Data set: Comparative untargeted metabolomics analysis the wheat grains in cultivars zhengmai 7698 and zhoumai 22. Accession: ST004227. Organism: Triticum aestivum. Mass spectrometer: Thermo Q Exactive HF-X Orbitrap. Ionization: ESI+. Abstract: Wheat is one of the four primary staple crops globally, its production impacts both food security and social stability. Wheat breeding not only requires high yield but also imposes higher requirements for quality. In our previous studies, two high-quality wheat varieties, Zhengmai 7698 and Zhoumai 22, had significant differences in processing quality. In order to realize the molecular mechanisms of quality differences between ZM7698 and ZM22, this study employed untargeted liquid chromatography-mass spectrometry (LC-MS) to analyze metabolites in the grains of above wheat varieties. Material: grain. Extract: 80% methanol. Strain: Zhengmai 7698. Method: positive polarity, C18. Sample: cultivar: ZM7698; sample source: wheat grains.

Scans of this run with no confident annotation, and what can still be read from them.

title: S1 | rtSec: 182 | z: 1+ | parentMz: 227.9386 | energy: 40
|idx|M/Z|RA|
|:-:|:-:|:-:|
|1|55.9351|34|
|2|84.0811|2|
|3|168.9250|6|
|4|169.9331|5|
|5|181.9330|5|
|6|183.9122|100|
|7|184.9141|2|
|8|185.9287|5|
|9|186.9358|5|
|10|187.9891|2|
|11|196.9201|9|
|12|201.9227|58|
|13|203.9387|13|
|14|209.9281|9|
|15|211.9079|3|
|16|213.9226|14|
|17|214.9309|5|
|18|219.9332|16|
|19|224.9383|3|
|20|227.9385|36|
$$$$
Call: Reads as inorganic or metal-containing ion. (p = 0.80)

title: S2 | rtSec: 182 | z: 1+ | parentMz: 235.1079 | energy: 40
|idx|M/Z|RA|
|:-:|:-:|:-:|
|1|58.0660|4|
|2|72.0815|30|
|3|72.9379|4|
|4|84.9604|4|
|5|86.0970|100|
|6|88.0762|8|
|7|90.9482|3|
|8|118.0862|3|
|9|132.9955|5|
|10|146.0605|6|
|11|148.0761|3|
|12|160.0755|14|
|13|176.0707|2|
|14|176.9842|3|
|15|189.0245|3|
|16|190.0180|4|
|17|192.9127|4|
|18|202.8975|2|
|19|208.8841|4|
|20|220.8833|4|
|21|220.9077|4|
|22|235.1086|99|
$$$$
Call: C12H15N2O3+; most likely C12H14N2O3 as [M+H]+. No structure assigned. The spectrum may be mixed.

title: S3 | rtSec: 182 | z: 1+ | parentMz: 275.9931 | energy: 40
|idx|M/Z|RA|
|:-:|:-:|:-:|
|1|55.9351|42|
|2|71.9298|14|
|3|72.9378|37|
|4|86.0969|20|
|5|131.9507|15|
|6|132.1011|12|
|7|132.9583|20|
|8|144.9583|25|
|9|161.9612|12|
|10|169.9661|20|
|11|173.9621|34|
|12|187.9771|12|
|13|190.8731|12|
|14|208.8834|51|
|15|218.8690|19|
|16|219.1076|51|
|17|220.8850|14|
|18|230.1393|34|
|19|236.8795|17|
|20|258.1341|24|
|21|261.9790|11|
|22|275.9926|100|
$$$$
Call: Reads as inorganic or metal-containing ion. (p = 0.80)

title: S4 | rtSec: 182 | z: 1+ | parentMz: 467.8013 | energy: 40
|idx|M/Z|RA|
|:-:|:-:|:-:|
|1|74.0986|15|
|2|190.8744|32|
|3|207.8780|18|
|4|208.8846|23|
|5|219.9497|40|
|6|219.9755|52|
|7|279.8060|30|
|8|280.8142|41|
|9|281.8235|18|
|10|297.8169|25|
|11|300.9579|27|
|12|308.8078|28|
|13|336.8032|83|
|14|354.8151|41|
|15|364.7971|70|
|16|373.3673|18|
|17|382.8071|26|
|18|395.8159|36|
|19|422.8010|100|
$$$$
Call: Reads as inorganic or metal-containing ion. (p = 0.80)

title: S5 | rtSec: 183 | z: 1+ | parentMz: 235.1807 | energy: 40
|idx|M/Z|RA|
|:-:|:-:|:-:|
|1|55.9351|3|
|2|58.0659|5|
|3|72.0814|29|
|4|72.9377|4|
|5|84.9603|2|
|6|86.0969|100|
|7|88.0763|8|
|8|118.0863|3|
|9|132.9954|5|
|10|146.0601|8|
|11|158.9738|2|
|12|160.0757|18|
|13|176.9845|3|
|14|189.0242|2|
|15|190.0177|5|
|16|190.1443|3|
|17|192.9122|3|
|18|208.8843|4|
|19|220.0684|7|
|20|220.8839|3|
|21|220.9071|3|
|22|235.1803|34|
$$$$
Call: C14H23N2O+; most likely C14H22N2O as [M+H]+. No structure assigned. (p = 0.89) The spectrum may be mixed.
Peaks:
  m/z 58.0659 C3H8N+
  m/z 72.0814 C4H10N+
  m/z 86.0969 C5H12N+
  m/z 88.0763 C4H10NO+
  m/z 235.1803 precursor

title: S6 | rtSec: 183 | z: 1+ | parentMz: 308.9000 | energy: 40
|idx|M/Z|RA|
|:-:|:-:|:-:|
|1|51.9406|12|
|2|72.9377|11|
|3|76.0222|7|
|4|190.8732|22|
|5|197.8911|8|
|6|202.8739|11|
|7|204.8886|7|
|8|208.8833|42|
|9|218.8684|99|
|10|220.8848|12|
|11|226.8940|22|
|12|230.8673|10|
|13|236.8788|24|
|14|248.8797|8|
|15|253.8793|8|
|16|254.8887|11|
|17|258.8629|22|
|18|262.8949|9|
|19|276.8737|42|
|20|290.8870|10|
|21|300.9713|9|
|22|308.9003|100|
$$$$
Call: Reads as inorganic or metal-containing ion. (p = 0.80)

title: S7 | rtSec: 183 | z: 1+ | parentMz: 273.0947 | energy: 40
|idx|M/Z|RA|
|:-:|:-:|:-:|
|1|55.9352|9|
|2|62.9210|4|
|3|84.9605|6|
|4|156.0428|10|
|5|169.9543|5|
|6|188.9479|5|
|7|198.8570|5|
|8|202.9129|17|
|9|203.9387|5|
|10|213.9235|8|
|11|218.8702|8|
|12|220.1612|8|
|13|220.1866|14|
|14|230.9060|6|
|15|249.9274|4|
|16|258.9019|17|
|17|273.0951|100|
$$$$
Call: Reads as inorganic or metal-containing ion. A better scan would help confirm this. (p = 0.78)

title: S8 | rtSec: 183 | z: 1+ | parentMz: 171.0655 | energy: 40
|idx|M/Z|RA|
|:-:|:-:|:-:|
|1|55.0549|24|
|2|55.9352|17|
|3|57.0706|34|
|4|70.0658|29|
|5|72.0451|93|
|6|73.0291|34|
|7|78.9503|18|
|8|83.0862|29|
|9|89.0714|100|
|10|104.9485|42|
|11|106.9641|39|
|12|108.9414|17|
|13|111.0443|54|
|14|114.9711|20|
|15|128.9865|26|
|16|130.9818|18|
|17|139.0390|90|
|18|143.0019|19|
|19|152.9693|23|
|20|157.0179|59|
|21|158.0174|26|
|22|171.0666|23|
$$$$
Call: Neutral losses: CH4O to 139.0390, C2H4O2 to 111.0443. Fragments with one fitting formula: 111.0443 C6H7O2+, 89.0714 C3H9N2O+, 83.0862 C6H11+, 73.0291 C3H5O2+, 57.0706 C4H9+, 55.0549 C4H7+. No formula scored well. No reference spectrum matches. The spectrum may be mixed.

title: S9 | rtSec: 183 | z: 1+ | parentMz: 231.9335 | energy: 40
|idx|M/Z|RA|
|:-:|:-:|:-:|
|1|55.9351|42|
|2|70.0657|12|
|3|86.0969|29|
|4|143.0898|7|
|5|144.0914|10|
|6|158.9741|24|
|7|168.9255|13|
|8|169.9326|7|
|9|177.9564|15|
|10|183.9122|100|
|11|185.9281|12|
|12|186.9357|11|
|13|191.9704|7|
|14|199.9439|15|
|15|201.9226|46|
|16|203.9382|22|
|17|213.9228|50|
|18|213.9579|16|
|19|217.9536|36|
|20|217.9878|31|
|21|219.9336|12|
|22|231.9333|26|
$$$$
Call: Reads as inorganic or metal-containing ion. (p = 0.80) The spectrum may be mixed.

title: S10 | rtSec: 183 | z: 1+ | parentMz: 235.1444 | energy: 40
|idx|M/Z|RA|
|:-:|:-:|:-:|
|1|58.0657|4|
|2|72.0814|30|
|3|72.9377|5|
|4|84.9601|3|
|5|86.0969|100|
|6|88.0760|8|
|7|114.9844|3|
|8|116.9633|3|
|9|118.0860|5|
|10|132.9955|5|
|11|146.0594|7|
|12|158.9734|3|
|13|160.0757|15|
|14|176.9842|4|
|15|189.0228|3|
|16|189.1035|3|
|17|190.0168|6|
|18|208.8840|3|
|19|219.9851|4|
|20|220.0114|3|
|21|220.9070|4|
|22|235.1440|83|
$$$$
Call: Tentatively CC(O)CNCCc1c[nH]c2ccc(O)cc12 or a related isomer (C13H18N2O2, [M+H]+). This spectrum alone may not be enough to confirm it. (p = 0.55) The spectrum may be mixed.
Peaks:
  m/z 72.0814 C4H10N+
  m/z 86.0969 C5H12N+
  m/z 88.0760 C4H10NO+
  m/z 118.0860 C5H12NO2+
  m/z 160.0757 C10H10NO+
  m/z 235.1440 precursor
Candidates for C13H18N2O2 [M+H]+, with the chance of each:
  CC(O)CNCCc1c[nH]c2ccc(O)cc12 0.38
  CC(CO)NCCc1c[nH]c2ccc(O)cc12 0.03
  other 0.59

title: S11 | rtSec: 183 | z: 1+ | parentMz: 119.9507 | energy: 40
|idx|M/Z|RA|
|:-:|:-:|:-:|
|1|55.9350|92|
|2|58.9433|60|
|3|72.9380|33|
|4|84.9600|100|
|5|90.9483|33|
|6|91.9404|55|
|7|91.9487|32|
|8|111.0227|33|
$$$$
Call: Reads as inorganic or metal-containing ion. (p = 0.80) The spectrum may be mixed.

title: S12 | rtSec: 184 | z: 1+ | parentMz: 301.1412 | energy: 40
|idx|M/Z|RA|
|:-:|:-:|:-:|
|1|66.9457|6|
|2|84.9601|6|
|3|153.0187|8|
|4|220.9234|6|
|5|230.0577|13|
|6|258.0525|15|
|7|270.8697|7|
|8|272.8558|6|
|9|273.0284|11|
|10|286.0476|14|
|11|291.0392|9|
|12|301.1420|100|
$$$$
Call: Ion formula C16H22NaO4+; adduct and structure open. This ion alone may not settle the call.

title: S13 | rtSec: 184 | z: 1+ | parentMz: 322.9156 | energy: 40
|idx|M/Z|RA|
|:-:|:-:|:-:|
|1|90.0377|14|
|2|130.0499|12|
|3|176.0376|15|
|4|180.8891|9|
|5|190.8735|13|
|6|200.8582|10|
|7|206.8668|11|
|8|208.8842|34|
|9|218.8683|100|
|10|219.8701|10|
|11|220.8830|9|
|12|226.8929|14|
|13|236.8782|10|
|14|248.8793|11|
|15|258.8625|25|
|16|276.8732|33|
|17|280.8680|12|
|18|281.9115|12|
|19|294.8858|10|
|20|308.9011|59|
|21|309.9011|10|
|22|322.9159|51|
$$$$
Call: Reads as inorganic or metal-containing ion. (p = 0.80)

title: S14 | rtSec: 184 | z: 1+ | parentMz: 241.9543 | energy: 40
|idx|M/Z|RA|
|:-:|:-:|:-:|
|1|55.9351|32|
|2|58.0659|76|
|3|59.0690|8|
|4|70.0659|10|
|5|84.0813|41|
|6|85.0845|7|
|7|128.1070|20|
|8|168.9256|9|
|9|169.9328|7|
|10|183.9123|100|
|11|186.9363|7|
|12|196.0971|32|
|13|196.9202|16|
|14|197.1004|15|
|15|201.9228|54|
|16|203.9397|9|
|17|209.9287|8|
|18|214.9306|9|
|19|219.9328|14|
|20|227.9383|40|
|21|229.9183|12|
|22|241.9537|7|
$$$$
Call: Probably not a sample metabolite as such: iron adduct ion, FeC4H10O6S+. (p = 0.90) The spectrum may be mixed.

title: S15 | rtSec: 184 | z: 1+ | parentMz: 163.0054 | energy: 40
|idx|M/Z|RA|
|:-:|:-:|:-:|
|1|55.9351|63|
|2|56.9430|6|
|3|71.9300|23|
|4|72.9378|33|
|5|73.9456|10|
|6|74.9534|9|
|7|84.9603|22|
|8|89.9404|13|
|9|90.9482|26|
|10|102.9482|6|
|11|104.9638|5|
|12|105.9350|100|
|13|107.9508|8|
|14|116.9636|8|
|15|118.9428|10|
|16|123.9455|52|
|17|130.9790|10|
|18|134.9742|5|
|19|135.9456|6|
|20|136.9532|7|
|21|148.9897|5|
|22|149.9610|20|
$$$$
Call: Reads as inorganic or metal-containing ion. (p = 0.80) The spectrum may be mixed.

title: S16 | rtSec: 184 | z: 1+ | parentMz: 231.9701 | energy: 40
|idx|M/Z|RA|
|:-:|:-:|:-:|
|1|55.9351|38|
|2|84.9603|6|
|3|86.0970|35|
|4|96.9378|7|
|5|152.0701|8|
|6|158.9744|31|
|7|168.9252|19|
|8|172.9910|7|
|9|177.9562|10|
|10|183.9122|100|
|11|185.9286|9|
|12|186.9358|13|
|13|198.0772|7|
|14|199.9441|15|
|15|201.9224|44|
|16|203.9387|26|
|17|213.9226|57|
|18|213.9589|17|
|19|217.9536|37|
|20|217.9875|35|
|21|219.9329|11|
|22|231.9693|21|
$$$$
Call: Reads as inorganic or metal-containing ion. (p = 0.80) The spectrum may be mixed.

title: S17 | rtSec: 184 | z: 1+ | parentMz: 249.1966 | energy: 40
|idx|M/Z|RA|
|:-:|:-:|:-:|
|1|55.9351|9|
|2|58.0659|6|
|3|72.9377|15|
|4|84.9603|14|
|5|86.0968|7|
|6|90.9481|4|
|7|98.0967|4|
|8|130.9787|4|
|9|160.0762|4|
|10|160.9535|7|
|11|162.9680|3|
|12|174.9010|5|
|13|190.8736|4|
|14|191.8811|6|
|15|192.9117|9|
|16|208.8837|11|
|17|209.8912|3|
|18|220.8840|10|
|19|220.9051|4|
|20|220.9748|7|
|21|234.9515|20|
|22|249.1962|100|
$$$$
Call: Reads as inorganic or metal-containing ion. (p = 0.80) The spectrum may be mixed.

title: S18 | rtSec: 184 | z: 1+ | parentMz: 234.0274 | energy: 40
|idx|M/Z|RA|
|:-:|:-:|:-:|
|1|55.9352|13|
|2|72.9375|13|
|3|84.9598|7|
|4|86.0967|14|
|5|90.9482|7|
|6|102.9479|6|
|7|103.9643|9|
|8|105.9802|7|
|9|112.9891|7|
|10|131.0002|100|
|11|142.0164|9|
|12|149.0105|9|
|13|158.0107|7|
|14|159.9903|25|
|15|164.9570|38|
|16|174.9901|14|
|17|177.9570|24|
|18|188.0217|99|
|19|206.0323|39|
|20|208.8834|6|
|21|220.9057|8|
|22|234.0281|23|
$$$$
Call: Neutral losses: CO to 206.0323, CH2O2 to 188.0217. Ranked ion formulas (unconfirmed): C6H9N3O5P+ 0.54. Top candidate: [M+H]+ of C6H8N3O5P. If C6H9N3O5P+: fragment formulas: 206.0323 C5H9N3O4P+, 188.0217 C5H7N3O3P+, 174.9901 C4H4N2O4P+, 159.9903 C3H3N3O3P+, 149.0105 C3H6N2O3P+. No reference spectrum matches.

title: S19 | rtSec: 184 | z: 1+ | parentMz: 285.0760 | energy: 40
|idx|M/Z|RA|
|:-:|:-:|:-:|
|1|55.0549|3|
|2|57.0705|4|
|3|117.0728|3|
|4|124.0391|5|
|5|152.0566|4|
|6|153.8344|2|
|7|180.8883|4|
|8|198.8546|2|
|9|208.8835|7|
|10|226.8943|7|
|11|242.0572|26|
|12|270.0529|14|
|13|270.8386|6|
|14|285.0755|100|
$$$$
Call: Tentatively Genkwanin, COc1cc(O)c2c(=O)cc(-c3ccc(O)cc3)oc2c1 or a related isomer (C16H12O5, [M+H]+). (p = 0.57) The spectrum may be mixed.
Peaks:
  m/z 55.0549 C4H7+
  m/z 242.0572 C14H10O4+•
  m/z 270.0529 C15H10O5+•
  m/z 285.0755 precursor
Candidates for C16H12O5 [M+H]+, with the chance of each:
  Genkwanin, COc1cc(O)c2c(=O)cc(-c3ccc(O)cc3)oc2c1 0.17
  Physcion, COc1cc(O)c2c(c1)C(=O)c1cc(C)cc(O)c1C2=O 0.16
  Acacetin, COc1ccc(-c2cc(=O)c3c(O)cc(O)cc3o2)cc1 0.14
  other 0.53

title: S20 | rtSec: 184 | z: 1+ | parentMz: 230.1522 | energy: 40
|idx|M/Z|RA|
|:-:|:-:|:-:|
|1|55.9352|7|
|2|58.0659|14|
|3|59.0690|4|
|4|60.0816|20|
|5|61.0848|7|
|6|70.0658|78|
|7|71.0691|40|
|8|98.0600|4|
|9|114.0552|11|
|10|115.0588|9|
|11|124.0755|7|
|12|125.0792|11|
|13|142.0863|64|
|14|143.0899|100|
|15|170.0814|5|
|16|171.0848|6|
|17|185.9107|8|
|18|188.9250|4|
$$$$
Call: Fragments with one fitting formula: 70.0658 C4H8N+, 60.0816 C3H10N+, 58.0659 C3H8N+. Possible markers: 70.0658 (proline immonium). No formula scored well. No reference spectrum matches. The spectrum may be mixed.

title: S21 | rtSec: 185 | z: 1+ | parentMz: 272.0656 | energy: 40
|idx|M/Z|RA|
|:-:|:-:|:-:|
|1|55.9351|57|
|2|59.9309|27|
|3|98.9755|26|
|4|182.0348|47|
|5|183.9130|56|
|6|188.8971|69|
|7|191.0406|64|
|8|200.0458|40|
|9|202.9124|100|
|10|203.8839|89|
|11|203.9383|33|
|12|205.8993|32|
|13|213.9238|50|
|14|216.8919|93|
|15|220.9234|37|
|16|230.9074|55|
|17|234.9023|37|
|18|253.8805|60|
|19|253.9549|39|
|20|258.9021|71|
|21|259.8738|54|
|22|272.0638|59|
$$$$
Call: No formula scored well. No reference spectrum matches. The spectrum may be mixed.

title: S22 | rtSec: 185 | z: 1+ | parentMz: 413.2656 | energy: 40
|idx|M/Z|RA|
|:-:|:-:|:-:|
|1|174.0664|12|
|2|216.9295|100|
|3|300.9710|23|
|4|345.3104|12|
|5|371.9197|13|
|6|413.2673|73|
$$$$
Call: Tentative composition C24H38NaO4+. Much of the strong signal is not assigned to this ion.
